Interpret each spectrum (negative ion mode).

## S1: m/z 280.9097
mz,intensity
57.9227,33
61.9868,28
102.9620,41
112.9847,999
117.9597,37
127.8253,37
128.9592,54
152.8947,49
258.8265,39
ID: Reads as inorganic or metal-containing ion. Retention time: 30.4 min. Collision energy 30.

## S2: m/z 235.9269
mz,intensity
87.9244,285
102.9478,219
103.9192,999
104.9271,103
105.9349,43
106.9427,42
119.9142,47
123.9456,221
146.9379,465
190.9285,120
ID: Reads as inorganic or metal-containing ion. Retention time: 30.4 min. Collision energy 30.

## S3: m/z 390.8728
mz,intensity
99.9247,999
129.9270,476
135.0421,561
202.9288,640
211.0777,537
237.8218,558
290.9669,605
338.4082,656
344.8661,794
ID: Reads as inorganic or metal-containing ion. Retention time: 30.4 min. Collision energy 30.

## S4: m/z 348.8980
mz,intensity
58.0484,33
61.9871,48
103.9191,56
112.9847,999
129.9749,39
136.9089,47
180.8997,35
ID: Reads as inorganic or metal-containing ion. This scan alone may not settle the call. Retention time: 30.4 min. Collision energy 30.

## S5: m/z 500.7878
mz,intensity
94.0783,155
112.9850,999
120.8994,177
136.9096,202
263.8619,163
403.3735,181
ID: Reads as inorganic or metal-containing ion. Retention time: 30.6 min. Collision energy 30.

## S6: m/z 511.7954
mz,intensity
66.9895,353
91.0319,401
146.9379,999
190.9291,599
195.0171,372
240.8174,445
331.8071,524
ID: Reads as inorganic or metal-containing ion. Retention time: 30.8 min. Collision energy 30.

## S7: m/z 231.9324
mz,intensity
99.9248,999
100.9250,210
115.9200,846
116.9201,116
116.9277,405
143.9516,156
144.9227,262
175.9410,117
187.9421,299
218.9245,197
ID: Reads as inorganic or metal-containing ion. Retention time: 30.8 min. Collision energy 30.

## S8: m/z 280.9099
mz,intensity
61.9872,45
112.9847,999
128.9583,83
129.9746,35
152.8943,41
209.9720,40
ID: Reads as inorganic or metal-containing ion. Retention time: 30.9 min. Collision energy 30.

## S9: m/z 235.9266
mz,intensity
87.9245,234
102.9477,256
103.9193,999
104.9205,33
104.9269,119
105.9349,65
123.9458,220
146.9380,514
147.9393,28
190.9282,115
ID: Reads as inorganic or metal-containing ion. Retention time: 31.0 min. Collision energy 30.

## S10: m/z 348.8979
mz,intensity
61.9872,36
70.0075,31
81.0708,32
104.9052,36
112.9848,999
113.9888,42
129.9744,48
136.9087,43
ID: Reads as inorganic or metal-containing ion. Retention time: 31.0 min. Collision energy 30.

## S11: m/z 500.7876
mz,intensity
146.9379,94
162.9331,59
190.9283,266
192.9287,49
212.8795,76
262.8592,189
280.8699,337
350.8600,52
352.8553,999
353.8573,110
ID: Reads as inorganic or metal-containing ion. Retention time: 31.2 min. Collision energy 30.

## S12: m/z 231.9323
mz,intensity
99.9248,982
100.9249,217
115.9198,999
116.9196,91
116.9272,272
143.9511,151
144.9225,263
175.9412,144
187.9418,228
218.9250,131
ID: Reads as inorganic or metal-containing ion. Retention time: 31.2 min. Collision energy 30.

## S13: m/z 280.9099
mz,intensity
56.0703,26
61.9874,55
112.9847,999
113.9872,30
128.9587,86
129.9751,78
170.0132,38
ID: Reads as inorganic or metal-containing ion. Retention time: 31.5 min. Collision energy 30.

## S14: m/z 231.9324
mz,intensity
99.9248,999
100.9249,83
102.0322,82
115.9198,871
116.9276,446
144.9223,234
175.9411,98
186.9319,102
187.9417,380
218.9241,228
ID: Reads as inorganic or metal-containing ion. Retention time: 31.7 min. Collision energy 30.

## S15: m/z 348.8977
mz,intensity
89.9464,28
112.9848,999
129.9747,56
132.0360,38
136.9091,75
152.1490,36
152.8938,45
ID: Reads as inorganic or metal-containing ion. This scan alone may not settle the call. Retention time: 31.7 min. Collision energy 30.

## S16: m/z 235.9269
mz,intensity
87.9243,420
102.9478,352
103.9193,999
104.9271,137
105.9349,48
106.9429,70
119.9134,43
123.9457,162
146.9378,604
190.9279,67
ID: Reads as inorganic or metal-containing ion. Retention time: 31.8 min. Collision energy 30.

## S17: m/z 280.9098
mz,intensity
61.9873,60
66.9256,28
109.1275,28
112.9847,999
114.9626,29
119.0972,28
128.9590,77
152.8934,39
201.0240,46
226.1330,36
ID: Reads as inorganic or metal-containing ion. Retention time: 32.0 min. Collision energy 30.

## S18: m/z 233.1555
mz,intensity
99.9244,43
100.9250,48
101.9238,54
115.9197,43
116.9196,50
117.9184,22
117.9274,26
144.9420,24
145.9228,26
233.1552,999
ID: Reads as inorganic or metal-containing ion. Retention time: 32.1 min. Collision energy 30.

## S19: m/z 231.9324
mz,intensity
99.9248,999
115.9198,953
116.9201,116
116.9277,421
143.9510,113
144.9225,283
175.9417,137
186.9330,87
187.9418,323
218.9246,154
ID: Reads as inorganic or metal-containing ion. Retention time: 32.1 min. Collision energy 30.

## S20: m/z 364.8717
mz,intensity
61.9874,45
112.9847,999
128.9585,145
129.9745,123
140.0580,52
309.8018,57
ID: Reads as inorganic or metal-containing ion. Retention time: 32.4 min. Collision energy 30.

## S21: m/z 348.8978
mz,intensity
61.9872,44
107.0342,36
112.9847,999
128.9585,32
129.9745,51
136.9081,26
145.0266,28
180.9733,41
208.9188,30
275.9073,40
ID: Reads as inorganic or metal-containing ion. Retention time: 32.5 min. Collision energy 30.

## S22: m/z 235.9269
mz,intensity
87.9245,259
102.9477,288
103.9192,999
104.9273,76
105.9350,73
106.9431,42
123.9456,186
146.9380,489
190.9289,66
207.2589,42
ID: Reads as inorganic or metal-containing ion. Retention time: 32.6 min. Collision energy 30.

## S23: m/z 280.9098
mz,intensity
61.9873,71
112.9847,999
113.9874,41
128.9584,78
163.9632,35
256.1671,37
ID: Reads as inorganic or metal-containing ion. Retention time: 32.8 min. Collision energy 30.

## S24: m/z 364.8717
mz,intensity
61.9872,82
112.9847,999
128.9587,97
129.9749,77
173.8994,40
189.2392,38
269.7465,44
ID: Reads as inorganic or metal-containing ion. Retention time: 32.9 min. Collision energy 30.

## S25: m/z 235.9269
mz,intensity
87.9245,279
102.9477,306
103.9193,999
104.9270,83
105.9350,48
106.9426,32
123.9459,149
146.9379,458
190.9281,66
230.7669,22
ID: Reads as inorganic or metal-containing ion. Retention time: 33.1 min. Collision energy 30.

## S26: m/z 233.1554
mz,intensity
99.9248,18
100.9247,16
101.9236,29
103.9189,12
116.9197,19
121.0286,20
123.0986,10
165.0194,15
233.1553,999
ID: Ion formula probably C15H21O2-. Retention time: 33.2 min. Collision energy 30.

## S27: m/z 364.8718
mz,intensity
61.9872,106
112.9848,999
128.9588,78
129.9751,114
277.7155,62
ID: Reads as inorganic or metal-containing ion. Retention time: 33.3 min. Collision energy 30.

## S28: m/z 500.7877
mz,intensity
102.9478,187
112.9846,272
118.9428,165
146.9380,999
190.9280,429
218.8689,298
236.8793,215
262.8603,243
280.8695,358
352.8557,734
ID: Reads as inorganic or metal-containing ion. Retention time: 33.3 min. Collision energy 30.

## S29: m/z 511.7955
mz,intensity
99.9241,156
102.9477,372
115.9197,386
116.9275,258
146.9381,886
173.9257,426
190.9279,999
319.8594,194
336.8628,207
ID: Reads as inorganic or metal-containing ion. Retention time: 33.3 min. Collision energy 30.

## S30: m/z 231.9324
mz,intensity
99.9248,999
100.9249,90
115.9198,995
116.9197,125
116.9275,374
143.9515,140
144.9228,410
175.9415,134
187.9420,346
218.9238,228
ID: Reads as inorganic or metal-containing ion. Retention time: 33.3 min. Collision energy 30.

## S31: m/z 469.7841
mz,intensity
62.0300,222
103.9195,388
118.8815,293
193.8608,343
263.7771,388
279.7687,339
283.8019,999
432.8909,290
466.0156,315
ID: Reads as inorganic or metal-containing ion. Retention time: 33.4 min. Collision energy 30.

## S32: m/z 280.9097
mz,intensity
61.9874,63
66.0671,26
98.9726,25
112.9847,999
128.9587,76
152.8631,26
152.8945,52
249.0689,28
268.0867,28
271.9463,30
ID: Reads as inorganic or metal-containing ion. Retention time: 33.6 min. Collision energy 30.

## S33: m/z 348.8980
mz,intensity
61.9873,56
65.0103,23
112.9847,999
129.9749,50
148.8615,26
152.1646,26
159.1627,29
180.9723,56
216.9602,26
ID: Reads as inorganic or metal-containing ion. Retention time: 33.7 min. Collision energy 30.

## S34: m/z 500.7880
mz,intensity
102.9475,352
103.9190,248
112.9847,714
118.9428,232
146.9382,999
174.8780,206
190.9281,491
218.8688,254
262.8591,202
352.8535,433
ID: Reads as inorganic or metal-containing ion. Retention time: 33.8 min. Collision energy 30.

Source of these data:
Source given for the study: Reticulitermes speratus
Instrument: Q Exactive
This injection: organism: Reticulitermes speratus; tissue: Queen food; isolate: QF_MT548
Repository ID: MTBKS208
